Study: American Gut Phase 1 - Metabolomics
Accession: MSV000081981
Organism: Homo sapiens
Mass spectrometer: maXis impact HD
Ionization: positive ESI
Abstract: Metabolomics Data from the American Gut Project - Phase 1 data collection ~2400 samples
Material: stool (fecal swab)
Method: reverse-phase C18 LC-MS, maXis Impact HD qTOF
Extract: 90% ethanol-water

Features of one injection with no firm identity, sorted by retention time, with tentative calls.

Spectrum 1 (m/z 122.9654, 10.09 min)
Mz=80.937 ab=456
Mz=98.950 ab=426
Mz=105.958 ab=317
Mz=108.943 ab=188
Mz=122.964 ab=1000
Likely inorganic or metal-containing ion. (p = 0.65)

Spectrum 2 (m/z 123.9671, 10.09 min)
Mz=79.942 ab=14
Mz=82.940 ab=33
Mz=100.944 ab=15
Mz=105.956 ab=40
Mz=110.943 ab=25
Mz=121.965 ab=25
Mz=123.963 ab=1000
Likely inorganic or metal-containing ion. (p = 0.80)

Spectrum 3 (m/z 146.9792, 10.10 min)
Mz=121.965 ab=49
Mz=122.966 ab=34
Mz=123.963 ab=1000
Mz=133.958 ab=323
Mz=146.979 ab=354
Likely inorganic or metal-containing ion. (p = 0.80)
